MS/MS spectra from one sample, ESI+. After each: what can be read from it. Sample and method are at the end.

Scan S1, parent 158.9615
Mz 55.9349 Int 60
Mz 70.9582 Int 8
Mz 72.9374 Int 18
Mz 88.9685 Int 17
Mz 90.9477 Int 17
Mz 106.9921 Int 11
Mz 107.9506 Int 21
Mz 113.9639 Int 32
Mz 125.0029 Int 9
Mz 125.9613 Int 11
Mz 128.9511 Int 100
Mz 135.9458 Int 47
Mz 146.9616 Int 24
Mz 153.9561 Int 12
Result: Reads as inorganic or metal-containing ion. Estimated probability 0.80. RT 0.9 min.

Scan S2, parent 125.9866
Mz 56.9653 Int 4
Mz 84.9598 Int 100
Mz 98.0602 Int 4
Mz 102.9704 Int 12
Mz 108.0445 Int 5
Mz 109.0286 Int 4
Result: Likely calcium adduct ion: CaC3H4NO2+. Estimated probability 0.65. RT 0.7 min.

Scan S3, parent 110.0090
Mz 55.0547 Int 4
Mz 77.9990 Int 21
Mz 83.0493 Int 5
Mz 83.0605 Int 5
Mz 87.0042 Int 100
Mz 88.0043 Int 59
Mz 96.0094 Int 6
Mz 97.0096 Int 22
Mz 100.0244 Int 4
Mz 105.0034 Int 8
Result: Likely magnesium adduct ion: MgC3H4NO2+. This scan alone may not settle the call. Estimated probability 0.92. RT 0.8 min.

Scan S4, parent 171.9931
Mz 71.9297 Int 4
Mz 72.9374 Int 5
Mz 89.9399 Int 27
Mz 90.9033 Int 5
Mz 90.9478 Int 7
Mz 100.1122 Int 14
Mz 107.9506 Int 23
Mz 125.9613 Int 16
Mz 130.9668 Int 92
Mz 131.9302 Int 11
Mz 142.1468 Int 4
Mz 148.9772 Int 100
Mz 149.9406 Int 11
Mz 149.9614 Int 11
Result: Reads as inorganic or metal-containing ion. Estimated probability 0.80. RT 0.9 min.

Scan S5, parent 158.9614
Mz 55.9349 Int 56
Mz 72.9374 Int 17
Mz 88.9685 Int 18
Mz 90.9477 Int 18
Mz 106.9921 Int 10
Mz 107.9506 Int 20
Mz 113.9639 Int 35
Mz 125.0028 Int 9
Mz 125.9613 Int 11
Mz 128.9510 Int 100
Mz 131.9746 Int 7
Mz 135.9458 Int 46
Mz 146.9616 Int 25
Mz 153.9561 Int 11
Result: Reads as inorganic or metal-containing ion. Estimated probability 0.80. RT 0.7 min.

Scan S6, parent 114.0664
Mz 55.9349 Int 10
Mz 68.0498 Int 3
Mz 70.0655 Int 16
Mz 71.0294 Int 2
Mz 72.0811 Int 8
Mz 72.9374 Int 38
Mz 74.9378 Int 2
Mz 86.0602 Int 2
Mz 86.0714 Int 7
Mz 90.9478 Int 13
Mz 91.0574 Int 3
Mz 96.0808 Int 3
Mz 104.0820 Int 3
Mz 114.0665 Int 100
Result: Tentative composition C4H8N3O+. RT 0.6 min.

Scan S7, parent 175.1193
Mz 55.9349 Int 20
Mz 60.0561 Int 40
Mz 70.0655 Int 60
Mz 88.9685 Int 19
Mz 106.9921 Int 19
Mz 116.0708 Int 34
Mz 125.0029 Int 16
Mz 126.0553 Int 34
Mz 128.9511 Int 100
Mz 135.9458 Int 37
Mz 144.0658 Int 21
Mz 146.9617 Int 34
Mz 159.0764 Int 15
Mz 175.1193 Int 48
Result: Composition C6H15N4O2+; not identified further. Much of the strong signal is not assigned to this ion. RT 0.6 min.

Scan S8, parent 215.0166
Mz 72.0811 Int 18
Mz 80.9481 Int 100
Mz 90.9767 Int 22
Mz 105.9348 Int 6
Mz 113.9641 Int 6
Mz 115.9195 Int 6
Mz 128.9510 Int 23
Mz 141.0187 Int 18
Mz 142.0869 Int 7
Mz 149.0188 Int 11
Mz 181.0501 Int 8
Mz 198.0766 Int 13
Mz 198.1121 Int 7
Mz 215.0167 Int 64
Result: Tentative composition C6H8NaO7+. This scan alone may not settle the call. Much of the strong signal is not assigned to this ion. RT 0.6 min.

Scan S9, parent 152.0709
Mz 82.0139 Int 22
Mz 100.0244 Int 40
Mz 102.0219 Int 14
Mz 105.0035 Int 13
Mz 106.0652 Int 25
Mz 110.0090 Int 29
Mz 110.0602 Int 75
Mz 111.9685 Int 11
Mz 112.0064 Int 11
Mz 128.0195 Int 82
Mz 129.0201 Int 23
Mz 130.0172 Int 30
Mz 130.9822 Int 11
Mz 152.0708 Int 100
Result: Composition C8H10NO2+; not identified further. Much of the strong signal is not assigned to this ion. RT 0.7 min.

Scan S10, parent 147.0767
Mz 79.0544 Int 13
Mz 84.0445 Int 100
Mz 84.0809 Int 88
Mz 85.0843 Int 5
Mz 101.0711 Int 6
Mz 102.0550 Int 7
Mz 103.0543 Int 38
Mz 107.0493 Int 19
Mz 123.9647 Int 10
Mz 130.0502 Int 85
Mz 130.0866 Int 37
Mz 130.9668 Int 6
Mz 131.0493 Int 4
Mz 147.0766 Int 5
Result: Composition C5H11N2O3+; not identified further. This scan alone may not settle the call. RT 0.5 min.

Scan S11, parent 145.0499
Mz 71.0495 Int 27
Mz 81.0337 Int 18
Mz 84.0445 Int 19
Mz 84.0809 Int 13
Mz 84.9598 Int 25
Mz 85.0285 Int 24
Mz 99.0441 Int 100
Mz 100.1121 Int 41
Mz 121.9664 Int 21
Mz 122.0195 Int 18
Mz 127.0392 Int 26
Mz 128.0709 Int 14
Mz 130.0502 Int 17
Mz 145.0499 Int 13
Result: Losses from the precursor: H2O to 127.0392, CH2O2 to 99.0441, C2H4O2 to 85.0285, C2H2O3 to 71.0495. Fragments with one fitting formula: 127.0392 C6H7O3+, 99.0441 C5H7O2+, 85.0285 C4H5O2+, 84.0445 C4H6NO+, 81.0337 C5H5O+, 71.0495 C4H7O+. RT 0.8 min.

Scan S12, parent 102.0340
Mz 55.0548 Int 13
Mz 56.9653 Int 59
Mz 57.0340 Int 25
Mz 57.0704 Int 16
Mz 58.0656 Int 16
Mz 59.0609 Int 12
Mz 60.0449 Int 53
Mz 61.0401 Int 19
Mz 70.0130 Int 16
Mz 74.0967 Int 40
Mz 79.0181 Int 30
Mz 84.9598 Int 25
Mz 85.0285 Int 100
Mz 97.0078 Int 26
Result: Unknown. RT 0.9 min.

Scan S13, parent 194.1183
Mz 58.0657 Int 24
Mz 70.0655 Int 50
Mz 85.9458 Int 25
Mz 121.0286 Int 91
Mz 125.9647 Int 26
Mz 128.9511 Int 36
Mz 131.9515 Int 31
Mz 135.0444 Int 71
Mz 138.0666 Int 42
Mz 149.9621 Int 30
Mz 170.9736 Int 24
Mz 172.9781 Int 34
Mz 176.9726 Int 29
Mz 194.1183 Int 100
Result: Tentative composition C11H16NO2+. This scan alone may not settle the call. RT 0.9 min.

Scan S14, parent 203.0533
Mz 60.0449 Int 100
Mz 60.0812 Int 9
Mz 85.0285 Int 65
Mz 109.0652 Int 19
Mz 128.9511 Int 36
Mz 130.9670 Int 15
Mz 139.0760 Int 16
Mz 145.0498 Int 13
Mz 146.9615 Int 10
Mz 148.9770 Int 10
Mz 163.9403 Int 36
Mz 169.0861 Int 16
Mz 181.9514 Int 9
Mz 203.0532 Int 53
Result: Fragments with one fitting formula: 85.0285 C4H5O2+, 60.0449 C2H6NO+. RT 0.8 min.

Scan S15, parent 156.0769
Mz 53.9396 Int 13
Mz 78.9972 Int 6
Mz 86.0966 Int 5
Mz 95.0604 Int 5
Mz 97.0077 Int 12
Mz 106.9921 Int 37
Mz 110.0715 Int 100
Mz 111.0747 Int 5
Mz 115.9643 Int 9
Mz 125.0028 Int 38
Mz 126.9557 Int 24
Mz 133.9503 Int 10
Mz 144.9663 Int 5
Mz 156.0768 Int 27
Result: Best structure, with high confidence: histidine, NC(Cc1c[nH]cn1)C(=O)O (C6H9N3O2, [M+H]+). Much of the strong signal is not assigned to this ion. RT 0.7 min.

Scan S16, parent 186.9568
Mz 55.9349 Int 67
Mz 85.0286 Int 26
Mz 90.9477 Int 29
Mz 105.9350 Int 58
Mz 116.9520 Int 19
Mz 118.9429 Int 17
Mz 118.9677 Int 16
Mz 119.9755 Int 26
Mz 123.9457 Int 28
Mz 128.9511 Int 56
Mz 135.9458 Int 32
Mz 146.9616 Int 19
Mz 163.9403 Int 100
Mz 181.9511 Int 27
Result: Reads as inorganic or metal-containing ion. Estimated probability 0.80. RT 0.8 min.

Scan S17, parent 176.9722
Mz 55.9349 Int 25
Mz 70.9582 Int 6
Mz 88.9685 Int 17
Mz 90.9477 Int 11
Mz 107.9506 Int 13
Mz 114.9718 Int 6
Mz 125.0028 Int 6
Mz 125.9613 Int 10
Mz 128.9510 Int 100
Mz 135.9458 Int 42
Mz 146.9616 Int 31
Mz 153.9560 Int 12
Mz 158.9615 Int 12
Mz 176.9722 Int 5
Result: Reads as inorganic or metal-containing ion. Estimated probability 0.80. RT 0.7 min.

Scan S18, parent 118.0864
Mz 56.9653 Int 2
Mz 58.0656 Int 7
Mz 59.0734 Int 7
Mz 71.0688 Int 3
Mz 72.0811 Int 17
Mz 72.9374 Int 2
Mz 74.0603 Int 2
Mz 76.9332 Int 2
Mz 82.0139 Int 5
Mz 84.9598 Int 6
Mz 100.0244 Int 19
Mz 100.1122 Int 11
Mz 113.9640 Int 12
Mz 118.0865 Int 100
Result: Tentative composition C5H12NO2+. RT 0.2 min.

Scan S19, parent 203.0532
Mz 60.0812 Int 15
Mz 85.0285 Int 85 (C4H5O2+ (loss of C2H7NaO4))
Mz 135.0032 Int 7
Mz 144.1021 Int 4
Mz 145.0498 Int 11 (C6H9O4+ (loss of H3NaO2))
Mz 203.0532 Int 100 (C6H12NaO6+ precursor)
Result: Tentative composition C6H12NaO6+. Estimated probability 0.52. RT 0.3 min.

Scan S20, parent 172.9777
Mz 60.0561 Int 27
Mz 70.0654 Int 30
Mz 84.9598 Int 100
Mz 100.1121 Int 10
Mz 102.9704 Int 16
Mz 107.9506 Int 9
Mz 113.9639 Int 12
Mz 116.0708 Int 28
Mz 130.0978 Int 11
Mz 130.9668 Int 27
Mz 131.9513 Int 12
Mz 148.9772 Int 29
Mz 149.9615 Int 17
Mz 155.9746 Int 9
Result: Reads as inorganic or metal-containing ion. Estimated probability 0.80. RT 0.2 min.

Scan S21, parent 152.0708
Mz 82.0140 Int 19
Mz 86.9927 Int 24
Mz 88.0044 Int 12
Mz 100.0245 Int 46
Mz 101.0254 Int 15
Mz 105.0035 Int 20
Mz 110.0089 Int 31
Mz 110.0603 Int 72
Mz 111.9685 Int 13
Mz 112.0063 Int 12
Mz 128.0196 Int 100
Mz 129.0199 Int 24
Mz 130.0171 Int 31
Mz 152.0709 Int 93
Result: Composition C8H10NO2+; not identified further. Much of the strong signal is not assigned to this ion. RT 0.9 min.

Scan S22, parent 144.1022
Mz 71.0495 Int 7 (C4H7O+ (loss of C3H7NO))
Mz 84.9598 Int 32
Mz 85.0285 Int 12 (C4H5O2+ (loss of C3H9N))
Mz 98.0965 Int 5 (C6H12N+ (loss of CH2O2))
Mz 99.0442 Int 29 (C5H7O2+ (loss of C2H7N))
Mz 100.1122 Int 24 (C6H14N+ (loss of CO2))
Mz 102.9704 Int 4
Mz 114.1154 Int 11
Mz 116.9721 Int 6
Mz 121.9664 Int 10
Mz 122.0195 Int 6
Mz 126.0917 Int 7 (C7H12NO+ (loss of H2O))
Mz 127.0393 Int 7
Mz 144.1022 Int 100 (C7H14NO2+ precursor)
Result: Tentative composition C7H14NO2+. Estimated probability 0.74. RT 0.6 min.

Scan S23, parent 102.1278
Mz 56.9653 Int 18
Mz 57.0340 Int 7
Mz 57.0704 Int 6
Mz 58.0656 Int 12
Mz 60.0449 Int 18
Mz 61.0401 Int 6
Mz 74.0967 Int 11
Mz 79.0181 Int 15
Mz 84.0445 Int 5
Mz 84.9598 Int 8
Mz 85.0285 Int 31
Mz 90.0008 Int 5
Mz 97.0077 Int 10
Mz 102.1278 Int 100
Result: C6H16N+; most likely C6H15N as [M+H]+. No structure assigned. RT 0.8 min.

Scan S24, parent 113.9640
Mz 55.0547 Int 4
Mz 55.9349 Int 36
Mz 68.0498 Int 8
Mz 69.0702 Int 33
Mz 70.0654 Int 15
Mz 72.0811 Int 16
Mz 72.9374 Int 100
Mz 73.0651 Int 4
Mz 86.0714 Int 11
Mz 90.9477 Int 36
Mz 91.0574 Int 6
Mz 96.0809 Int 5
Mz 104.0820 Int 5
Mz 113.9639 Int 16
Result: Likely iron adduct ion: FeC2H4NO+. Estimated probability 0.97. RT 0.8 min.

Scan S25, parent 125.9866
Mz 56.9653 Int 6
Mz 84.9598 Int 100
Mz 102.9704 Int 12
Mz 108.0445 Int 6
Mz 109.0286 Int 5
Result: Likely calcium adduct ion: CaC3H4NO2+. Estimated probability 0.65. RT 0.9 min.

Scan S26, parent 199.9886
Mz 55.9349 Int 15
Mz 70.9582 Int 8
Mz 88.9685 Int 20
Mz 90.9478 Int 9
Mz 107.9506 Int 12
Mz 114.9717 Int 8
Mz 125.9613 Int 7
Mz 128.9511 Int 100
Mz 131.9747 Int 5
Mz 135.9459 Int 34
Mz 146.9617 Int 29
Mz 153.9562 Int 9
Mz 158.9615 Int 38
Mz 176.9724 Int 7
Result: Reads as inorganic or metal-containing ion. Estimated probability 0.80. RT 0.8 min.

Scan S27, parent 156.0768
Mz 74.9312 Int 5
Mz 79.0214 Int 81
Mz 88.0394 Int 5 (C3H6NO2+ (loss of C3H4N2))
Mz 95.0604 Int 7 (C5H7N2+ (loss of CH3NO2))
Mz 110.0714 Int 100 (C5H8N3+ histidine immonium)
Mz 111.0747 Int 6
Mz 156.0768 Int 18 (C6H10N3O2+ precursor)
Result: [M+H]+ of C6H9N3O2, probably histidine, NC(Cc1c[nH]cn1)C(=O)O. Class: Carboxylic acids and derivatives. Estimated probability 0.89. RT 0.3 min.
Structure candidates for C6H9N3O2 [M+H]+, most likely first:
- histidine, NC(Cc1c[nH]cn1)C(=O)O, p=0.89
- something else, p=0.11

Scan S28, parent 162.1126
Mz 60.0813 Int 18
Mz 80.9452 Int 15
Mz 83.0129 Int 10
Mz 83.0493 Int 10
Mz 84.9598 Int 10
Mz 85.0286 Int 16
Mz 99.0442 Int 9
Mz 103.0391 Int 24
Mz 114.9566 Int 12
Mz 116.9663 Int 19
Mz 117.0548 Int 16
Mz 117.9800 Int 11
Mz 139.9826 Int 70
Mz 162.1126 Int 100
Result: Composition C7H16NO3+; not identified further. RT 0.8 min.

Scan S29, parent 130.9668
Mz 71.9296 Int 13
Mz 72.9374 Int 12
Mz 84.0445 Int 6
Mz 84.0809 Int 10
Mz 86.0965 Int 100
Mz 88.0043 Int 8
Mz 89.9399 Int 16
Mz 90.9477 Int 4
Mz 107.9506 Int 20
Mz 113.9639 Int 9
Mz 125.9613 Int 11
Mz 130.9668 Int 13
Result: Likely iron adduct ion: FeC2H5NO2+. Estimated probability 0.97. RT 0.9 min.

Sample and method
Sample origin: Homo sapiens
Acquired on: Q Exactive
Study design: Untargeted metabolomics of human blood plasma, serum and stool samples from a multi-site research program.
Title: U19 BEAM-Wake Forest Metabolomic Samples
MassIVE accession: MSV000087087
